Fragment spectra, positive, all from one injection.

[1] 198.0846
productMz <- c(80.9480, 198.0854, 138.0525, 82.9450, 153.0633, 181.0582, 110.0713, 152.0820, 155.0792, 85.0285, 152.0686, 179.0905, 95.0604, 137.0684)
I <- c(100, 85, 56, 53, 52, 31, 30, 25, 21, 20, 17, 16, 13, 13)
assignment <- c(NA, "C6H13N3NaO3+ precursor", "C5H9NNaO2+ (CH4N2O lost)", NA, "C5H10N2NaO2+ (CH3NO lost)", "C6H10N2NaO3+ (NH3 lost)", "C5H8N3+ (CH5NaO3 lost)", NA, "C5H12N2NaO2+ (HNCO lost)", "C4H5O2+", NA, NA, "C5H7N2+", "C5H10N2NaO+ (CH3NO2 lost)")
Interpretation: Best structure, with high confidence: Citrulline, NC(=O)NCCCC(N)C(=O)O (C6H13N3O3, [M+Na]+). Class: Carboxylic acids and derivatives. (p = 0.91). Eluted at 0.3 min.
Ranked candidates for C6H13N3O3 [M+Na]+: Citrulline, NC(=O)NCCCC(N)C(=O)O 91%; none of these 9%

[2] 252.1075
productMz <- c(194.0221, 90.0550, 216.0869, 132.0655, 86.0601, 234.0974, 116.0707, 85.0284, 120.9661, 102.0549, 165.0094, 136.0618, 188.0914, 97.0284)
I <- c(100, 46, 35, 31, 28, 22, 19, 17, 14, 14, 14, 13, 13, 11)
assignment <- c(NA, "C3H8NO2+", "C9H14NO5+ (2 H2O lost)", "C5H10NO3+", "C4H8NO+", "C9H16NO6+ (H2O lost)", "C5H10NO2+", "C4H5O2+", NA, "C4H8NO2+", NA, NA, "C8H14NO4+ (CH2O2 + H2O lost)", "C5H5O2+")
Interpretation: Likely formula C9H17NO7 ([M+H]+, ion C9H18NO7+). (p = 0.97). Eluted at 0.3 min.
Ranked candidates for C9H17NO7 [M+H]+: CC(NC(C=O)C(O)C(O)C(O)CO)C(=O)O 32%; N-(1-deoxy-fructopyranos-1-yl)-alanine betaine, CC(NCC1(O)OCC(O)C(O)C1O)C(=O)O 14%; N-(1-Deoxy-1-fructosyl)alanine, CC(NCC1(O)OC(CO)C(O)C1O)C(=O)O 11%; none of these 43%

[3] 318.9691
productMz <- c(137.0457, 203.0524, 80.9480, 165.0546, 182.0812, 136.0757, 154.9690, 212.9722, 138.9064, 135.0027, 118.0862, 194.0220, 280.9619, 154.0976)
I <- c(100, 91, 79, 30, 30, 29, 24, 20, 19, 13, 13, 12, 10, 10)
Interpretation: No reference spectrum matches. No formula scored well. Losses from the precursor: C6H12O6 to 138.9064. Fragments with one fitting formula: 118.0862 C5H12NO2+. Eluted at 0.3 min.

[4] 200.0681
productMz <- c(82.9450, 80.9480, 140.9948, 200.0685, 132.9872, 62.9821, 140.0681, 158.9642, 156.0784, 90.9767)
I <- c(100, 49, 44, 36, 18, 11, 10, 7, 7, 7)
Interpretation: Composition C7H15KNO3+; not identified further. Another ion of the same compound would help confirm this. Much of the strong signal is not assigned to this ion. Eluted at 0.3 min.

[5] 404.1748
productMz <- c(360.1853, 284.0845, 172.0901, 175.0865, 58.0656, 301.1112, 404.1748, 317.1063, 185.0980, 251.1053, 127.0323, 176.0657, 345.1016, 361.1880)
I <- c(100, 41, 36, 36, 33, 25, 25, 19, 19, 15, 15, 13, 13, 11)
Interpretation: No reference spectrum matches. No formula scored well. Losses from the precursor: CO2 to 360.1853, C3H9N to 345.1016. Fragments with one fitting formula: 58.0656 C3H8N+. Eluted at 0.4 min.

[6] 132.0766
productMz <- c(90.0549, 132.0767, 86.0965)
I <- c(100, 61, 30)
assignment <- c("C3H8NO2+ (CH2N2 lost)", "C4H10N3O2+ precursor", NA)
Interpretation: [M+H]+ of C4H9N3O2, probably Creatine, CN(CC(=O)O)C(=N)N. Class: Carboxylic acids and derivatives. (p = 0.89). Eluted at 0.3 min.
Ranked candidates for C4H9N3O2 [M+H]+: Creatine, CN(CC(=O)O)C(=N)N 89%; none of these 11%

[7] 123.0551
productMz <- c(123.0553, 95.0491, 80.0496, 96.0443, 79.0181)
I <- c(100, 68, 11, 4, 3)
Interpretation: Composition C6H7N2O+; not identified further. Eluted at 0.4 min.

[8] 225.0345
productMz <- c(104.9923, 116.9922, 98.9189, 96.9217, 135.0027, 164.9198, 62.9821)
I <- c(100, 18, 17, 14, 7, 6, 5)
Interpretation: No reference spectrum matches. Formula candidates: C7H14O4PS+ (54% of fragment height). Eluted at 0.3 min.

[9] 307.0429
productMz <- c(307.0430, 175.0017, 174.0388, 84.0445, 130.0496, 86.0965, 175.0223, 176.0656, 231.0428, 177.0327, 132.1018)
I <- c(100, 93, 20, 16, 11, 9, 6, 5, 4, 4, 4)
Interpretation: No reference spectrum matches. No formula scored well. Losses from the precursor: C5H8O4 to 175.0017. Fragments with one fitting formula: 130.0496 C5H8NO3+, 86.0965 C5H12N+, 84.0445 C4H6NO+. Often a marker: 84.0445 (glutamate or glutamine fragment); isomers are possible. Eluted at 0.4 min.

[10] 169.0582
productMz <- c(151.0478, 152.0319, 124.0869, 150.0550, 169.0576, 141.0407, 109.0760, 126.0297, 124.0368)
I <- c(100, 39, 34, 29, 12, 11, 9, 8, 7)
assignment <- c("C5H8N2NaO2+ (H2O lost)", "C5H7NNaO3+ (NH3 lost)", NA, NA, "C5H10N2NaO3+ precursor", NA, NA, NA, "C4H7NNaO2+ (CH3NO lost)")
Interpretation: [M+Na]+ of C5H10N2O3, probably Glutamine, NC(=O)CCC(N)C(=O)O. Class: Carboxylic acids and derivatives. (p = 0.82). Eluted at 0.3 min.
Ranked candidates for C5H10N2O3 [M+Na]+: Glutamine, NC(=O)CCC(N)C(=O)O 82%; none of these 18%

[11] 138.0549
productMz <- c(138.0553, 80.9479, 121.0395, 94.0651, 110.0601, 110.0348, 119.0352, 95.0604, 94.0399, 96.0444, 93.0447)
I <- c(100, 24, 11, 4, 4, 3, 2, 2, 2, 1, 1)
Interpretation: Ion formula probably C7H8NO2+. Eluted at 0.3 min.

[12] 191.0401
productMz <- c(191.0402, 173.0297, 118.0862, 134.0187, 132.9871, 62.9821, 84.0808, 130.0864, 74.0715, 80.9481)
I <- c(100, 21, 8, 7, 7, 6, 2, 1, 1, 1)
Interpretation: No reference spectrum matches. No formula scored well. Losses from the precursor: H2O to 173.0297. Eluted at 0.3 min.

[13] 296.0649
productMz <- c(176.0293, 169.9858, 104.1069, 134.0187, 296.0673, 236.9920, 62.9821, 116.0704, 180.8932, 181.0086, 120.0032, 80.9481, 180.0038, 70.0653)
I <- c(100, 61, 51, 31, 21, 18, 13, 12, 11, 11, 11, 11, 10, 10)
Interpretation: Ion formula probably C8H20KNO6P+. Much of the strong signal is not assigned to this ion. Eluted at 0.3 min.

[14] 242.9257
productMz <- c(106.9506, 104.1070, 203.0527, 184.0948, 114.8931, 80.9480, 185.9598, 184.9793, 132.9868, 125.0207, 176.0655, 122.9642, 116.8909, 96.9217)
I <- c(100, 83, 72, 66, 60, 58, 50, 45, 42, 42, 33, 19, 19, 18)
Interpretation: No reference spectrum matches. No formula scored well. Eluted at 0.3 min.

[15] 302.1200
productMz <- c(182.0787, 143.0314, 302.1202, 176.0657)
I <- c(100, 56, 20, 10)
assignment <- c("C7H13NNaO3+", "C4H8NaO4+", "C11H21NNaO7+ precursor", NA)
Interpretation: [M+Na]+ of C11H21NO7, probably CC(C)C(NC(C=O)C(O)C(O)C(O)CO)C(=O)O. This scan alone may not settle the call. (p = 0.72). Eluted at 0.4 min.
Ranked candidates for C11H21NO7 [M+Na]+: CC(C)C(NC(C=O)C(O)C(O)C(O)CO)C(=O)O 72%; none of these 28%
